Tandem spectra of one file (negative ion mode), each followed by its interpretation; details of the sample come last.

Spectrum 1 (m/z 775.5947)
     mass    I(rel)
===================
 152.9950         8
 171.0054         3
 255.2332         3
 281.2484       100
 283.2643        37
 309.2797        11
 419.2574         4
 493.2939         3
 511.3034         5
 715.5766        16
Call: Likely the lipid SM 36:1;O2 (C41H83N2O6P, [M+HCOO]-). (p = 0.81) The spectrum may be mixed. RT 593 s. Energy setting: 25.
Assigned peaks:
281.2484 = C18H33O2-
283.2643 = C18H35O2-
309.2797 = C20H37O2-
715.5766 = C40H80N2O6P- (C2H4O2 lost)

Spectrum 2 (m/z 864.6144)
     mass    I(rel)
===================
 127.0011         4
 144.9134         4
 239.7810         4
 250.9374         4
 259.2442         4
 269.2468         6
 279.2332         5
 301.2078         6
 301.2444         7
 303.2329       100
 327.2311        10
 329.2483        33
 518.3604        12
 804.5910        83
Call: Tentatively the lipid PC O-40:6 (C48H86NO7P, [M+HCOO]-). (p = 0.64). RT 571 s. Energy setting: 25.
Assigned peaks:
279.2332 = C18H31O2-
303.2329 = C20H31O2-
327.2311 = C15H36O5P-
329.2483 = C22H33O2-
518.3604 = C27H53NO6P-
804.5910 = C47H83NO7P- (C2H4O2 lost)

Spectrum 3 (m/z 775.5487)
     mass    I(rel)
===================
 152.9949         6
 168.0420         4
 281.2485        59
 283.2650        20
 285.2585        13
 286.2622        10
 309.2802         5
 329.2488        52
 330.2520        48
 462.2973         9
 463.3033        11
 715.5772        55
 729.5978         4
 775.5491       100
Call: Composition C45H77NO7P-; not identified further. The selected precursor is its M+1 isotope peak. RT 603 s. Energy setting: 25.

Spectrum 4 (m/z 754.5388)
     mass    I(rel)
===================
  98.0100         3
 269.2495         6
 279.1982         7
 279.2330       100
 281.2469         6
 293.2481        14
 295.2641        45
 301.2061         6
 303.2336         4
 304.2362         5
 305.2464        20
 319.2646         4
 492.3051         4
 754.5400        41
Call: Ion formula probably C42H77NO8P-. RT 594 s. Energy setting: 25.
Assigned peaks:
279.2330 = C18H31O2-
293.2481 = C19H33O2-
295.2641 = C19H35O2-
319.2646 = C21H35O2-
754.5400 = C42H77NO8P- (precursor)

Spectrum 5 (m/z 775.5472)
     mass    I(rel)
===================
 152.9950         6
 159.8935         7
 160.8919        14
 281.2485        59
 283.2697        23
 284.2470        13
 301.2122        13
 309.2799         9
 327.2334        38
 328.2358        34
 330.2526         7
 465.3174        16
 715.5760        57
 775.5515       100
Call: Composition C45H77NO7P-; not identified further. The selected precursor is its M+1 isotope peak. RT 611 s. Energy setting: 25.

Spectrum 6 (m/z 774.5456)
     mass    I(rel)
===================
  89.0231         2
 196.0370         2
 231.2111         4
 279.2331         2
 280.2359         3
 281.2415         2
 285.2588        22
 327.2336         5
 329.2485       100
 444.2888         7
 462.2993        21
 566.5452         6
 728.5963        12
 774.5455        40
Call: Ion C45H77NO7P-, likely [M-H]- of C45H78NO7P; structure open. Likely class: Glycerophospholipids. (p = 0.94). RT 603 s. Energy setting: 25.
Assigned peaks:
231.2111 = C17H27-
285.2588 = C21H33-
327.2336 = C22H31O2-
329.2485 = C22H33O2-
444.2888 = C23H43NO5P-
462.2993 = C23H45NO6P-
774.5455 = C45H77NO7P- (precursor)

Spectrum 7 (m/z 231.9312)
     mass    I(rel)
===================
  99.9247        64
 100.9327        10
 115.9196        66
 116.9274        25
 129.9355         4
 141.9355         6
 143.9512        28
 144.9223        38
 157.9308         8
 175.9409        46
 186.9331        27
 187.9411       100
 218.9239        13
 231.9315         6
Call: Likely inorganic or metal-containing ion. (p = 0.80). RT 607 s. Energy setting: 25.

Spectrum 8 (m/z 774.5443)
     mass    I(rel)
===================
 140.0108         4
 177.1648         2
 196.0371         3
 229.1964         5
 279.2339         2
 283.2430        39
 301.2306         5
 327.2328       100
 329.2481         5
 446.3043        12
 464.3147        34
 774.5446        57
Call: Tentatively the lipid PE O-40:7 (C45H78NO7P, [M-H]-). (p = 0.57). RT 615 s. Energy setting: 25.
Assigned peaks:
229.1964 = C17H25-
283.2430 = C21H31-
327.2328 = C22H31O2-
329.2481 = C22H33O2-
446.3043 = C23H45NO5P-
464.3147 = C23H47NO6P-
774.5446 = C45H77NO7P- (precursor)

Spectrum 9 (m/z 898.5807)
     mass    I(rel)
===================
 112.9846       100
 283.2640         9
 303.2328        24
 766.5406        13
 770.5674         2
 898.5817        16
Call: Composition C48H85NO12P-; not identified further. A better scan would help confirm this. Some main peaks are unassigned, so the spectrum may be mixed. RT 599 s. Energy setting: 25.

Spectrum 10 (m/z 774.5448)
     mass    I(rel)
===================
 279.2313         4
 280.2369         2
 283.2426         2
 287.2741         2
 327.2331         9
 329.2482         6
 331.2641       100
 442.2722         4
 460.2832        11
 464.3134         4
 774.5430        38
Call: Tentatively the lipid PE O-40:7 (C45H78NO7P, [M-H]-). (p = 0.52). RT 571 s. Energy setting: 25.
Assigned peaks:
327.2331 = C22H31O2-
329.2482 = C22H33O2-
331.2641 = C22H35O2-
460.2832 = C23H43NO6P-
774.5430 = C45H77NO7P- (precursor)

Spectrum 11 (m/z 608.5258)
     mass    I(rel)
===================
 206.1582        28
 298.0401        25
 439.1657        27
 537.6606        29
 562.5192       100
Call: Ion formula probably C37H70NO5-. RT 614 s. Energy setting: 25.

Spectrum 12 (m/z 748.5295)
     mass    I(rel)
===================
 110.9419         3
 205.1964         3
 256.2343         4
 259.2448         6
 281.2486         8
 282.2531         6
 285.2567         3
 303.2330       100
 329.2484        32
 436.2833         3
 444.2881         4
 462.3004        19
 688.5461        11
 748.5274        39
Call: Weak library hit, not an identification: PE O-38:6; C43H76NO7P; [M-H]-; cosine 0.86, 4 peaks. RT 589 s. Energy setting: 25.

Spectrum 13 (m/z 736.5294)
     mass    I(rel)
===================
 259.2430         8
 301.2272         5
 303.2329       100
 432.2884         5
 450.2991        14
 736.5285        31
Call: Ion formula probably C42H75NO7P-. RT 597 s. Energy setting: 25.
Assigned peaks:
259.2430 = C19H31-
303.2329 = C20H31O2-
432.2884 = C22H43NO5P-
450.2991 = C22H45NO6P-
736.5285 = C42H75NO7P- (precursor)

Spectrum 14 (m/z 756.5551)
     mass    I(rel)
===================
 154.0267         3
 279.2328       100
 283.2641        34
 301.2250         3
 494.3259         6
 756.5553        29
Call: Ion C42H79NO8P-, likely [M-H]- of C42H80NO8P; structure open. Likely class: Glycerophospholipids. (p = 0.95). RT 618 s. Energy setting: 25.
Assigned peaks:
279.2328 = C18H31O2-
283.2641 = C18H35O2-
494.3259 = C24H49NO7P-
756.5553 = C42H79NO8P- (precursor)
Structure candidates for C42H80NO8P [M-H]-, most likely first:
PE-NMe(18:2(9Z,12Z)/18:0), CCCCCC=CCC=CCCCCCCCC(=O)OCC(COP(=O)(O)OCCNC)OC(=O)CCCCCCCCCCCCCCCCC 0.30
not listed 0.70

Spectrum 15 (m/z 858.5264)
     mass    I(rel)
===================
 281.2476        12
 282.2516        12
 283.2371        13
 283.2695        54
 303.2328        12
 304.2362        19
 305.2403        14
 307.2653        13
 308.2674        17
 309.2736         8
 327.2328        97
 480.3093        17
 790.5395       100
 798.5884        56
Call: Likely the lipid PE 40:6 (C45H78NO8P, [M-H+HCOONa]-). This ion alone may not settle the call. (p = 0.85). RT 595 s. Energy setting: 25.
Assigned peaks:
281.2476 = C18H33O2-
303.2328 = C20H31O2-
327.2328 = C22H31O2-
790.5395 = C45H77NO8P- (CHNaO2 lost)

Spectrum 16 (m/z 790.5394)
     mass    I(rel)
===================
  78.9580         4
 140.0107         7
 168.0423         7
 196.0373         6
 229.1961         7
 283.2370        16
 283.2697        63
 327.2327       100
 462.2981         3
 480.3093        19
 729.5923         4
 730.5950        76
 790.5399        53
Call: Ion C45H77NO8P-, likely [M-H]- of C45H78NO8P; structure open. RT 612 s. Energy setting: 25.

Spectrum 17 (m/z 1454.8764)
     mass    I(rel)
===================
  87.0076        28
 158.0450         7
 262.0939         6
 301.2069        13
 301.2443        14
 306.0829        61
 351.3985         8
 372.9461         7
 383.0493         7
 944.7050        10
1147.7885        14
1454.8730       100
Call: Ion formula probably C71H128N3O27-. Likely class: Sphingolipids. A better scan would help confirm this. (p = 0.85). RT 623 s. Energy setting: 25.
Assigned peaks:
158.0450 = C6H8NO4-
262.0939 = C10H16NO7-
306.0829 = C11H16NO9-
351.3985 = C25H51-
944.7050 = C52H98NO13-
1147.7885 = C65H111O16-
1454.8730 = C71H128N3O27- (precursor)

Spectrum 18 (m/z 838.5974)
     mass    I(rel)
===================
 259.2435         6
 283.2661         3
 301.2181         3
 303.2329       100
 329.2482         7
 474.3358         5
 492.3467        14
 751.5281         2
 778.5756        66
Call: Ion C47H85NO9P-, likely [M+HCOO]- of C46H84NO7P; structure open. Likely class: Glycerophospholipids. (p = 0.93). RT 570 s. Energy setting: 25.
Assigned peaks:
259.2435 = C19H31-
303.2329 = C20H31O2-
329.2482 = C22H33O2-
474.3358 = C25H49NO5P-
492.3467 = C25H51NO6P-
778.5756 = C45H81NO7P- (C2H4O2 lost)

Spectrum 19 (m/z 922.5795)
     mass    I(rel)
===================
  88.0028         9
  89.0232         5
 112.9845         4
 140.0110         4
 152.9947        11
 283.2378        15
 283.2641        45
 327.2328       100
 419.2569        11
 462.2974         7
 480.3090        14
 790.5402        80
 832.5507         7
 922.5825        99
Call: Tentatively the lipid PS 42:6 (C48H82NO10P, [M+CH3COO]-). (p = 0.61). RT 568 s. Energy setting: 25.
Assigned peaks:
140.0110 = C2H7NO4P-
283.2641 = C18H35O2-
327.2328 = C22H31O2-
419.2569 = C21H40O6P-
462.2974 = C23H45NO6P-
480.3090 = C23H47NO7P-
790.5402 = C45H77NO8P-
832.5507 = C47H79NO9P- (C3H6O3 lost)
922.5825 = C50H85NO12P- (precursor)

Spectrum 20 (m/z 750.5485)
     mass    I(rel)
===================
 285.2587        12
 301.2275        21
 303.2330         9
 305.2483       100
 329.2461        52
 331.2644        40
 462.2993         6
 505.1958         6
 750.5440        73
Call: Candidate ion formulas, none certain: C38H76N3O11- (score 0.08, explains 87%). RT 609 s. Energy setting: 25.

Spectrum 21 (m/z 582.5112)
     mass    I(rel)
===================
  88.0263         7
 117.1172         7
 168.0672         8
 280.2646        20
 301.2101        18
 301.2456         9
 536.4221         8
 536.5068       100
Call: Composition C35H68NO5-; not identified further. RT 585 s. Energy setting: 25.

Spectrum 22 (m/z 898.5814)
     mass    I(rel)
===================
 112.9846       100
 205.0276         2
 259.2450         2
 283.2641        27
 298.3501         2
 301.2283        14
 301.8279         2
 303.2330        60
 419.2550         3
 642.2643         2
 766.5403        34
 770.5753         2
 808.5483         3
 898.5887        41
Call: Composition C48H85NO12P-; not identified further. Likely class: Glycerophospholipids. A better scan would help confirm this. (p = 0.92). RT 606 s. Energy setting: 25.
Assigned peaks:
283.2641 = C18H35O2-
303.2330 = C20H31O2-
766.5403 = C43H77NO8P-
898.5887 = C48H85NO12P- (precursor)

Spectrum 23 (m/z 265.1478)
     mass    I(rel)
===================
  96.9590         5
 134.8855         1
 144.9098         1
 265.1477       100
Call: Ion formula probably C12H25O4S-. RT 614 s. Energy setting: 25.

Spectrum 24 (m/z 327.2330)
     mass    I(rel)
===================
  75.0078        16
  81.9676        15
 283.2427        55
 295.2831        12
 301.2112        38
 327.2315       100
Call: Composition C22H31O2-; not identified further. Possibly formed in the source. RT 580 s. Energy setting: 25.

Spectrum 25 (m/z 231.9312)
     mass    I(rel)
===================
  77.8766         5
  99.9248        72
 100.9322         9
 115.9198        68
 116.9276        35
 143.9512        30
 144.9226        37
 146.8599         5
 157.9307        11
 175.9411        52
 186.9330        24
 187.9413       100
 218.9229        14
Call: Likely inorganic or metal-containing ion. (p = 0.80). RT 595 s. Energy setting: 25.

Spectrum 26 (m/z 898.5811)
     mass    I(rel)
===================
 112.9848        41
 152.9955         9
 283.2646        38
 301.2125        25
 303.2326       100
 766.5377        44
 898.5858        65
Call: Composition C48H85NO12P-; not identified further. Likely class: Glycerophospholipids. A better scan would help confirm this. (p = 0.92). RT 619 s. Energy setting: 25.
Assigned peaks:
152.9955 = C3H6O5P-
283.2646 = C18H35O2-
303.2326 = C20H31O2-
766.5377 = C43H77NO8P-
898.5858 = C48H85NO12P- (precursor)

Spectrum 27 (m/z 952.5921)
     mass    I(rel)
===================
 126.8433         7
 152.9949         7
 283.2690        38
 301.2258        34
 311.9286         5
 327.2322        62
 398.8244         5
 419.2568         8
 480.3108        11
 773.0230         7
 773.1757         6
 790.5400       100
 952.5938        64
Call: Ion formula probably C51H87NO13P-. (p = 0.58). RT 574 s. Energy setting: 25.
Assigned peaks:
152.9949 = C3H6O5P-
327.2322 = C22H31O2-
419.2568 = C21H40O6P-
480.3108 = C30H42NO4-
790.5400 = C45H77NO8P-
952.5938 = C51H87NO13P- (precursor)
Structure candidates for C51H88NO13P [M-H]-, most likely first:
CCC=CCC=CCC=CCC=CCC=CCC=CCCC(=O)OC(COC(=O)CCCCCCCCCCCCCCCCC)COP(=O)(O)OCCNCC1(O)OCC(O)C(O)C1O 0.50
not listed 0.50

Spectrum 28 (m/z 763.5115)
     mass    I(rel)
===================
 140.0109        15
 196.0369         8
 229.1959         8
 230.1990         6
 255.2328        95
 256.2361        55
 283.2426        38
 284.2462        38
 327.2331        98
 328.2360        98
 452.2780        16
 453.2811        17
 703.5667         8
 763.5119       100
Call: Likely the lipid PE 38:6 (C43H74NO8P, [M-H]-). The selected precursor is its M+1 isotope peak. (p = 0.84). RT 574 s. Energy setting: 25.

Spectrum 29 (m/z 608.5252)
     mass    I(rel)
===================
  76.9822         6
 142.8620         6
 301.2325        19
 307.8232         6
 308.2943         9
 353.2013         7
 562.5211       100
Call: Ion formula probably C37H70NO5-. (p = 0.59). RT 607 s. Energy setting: 25.
Assigned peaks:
562.5211 = C36H68NO3- (CH2O2 lost)

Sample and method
MS platform: Thermo Q Exactive Plus Orbitrap
Study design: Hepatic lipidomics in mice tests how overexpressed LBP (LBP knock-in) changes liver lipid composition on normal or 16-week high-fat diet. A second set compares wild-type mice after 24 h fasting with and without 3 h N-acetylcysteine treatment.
Sample: method: negative mode, reversed phase C18; run type: pooled QC; chromatography: Reversed phase; ACQUITY UPLC CSH C18 (100 x 2.1mm,1.7um); material: Liver
Study: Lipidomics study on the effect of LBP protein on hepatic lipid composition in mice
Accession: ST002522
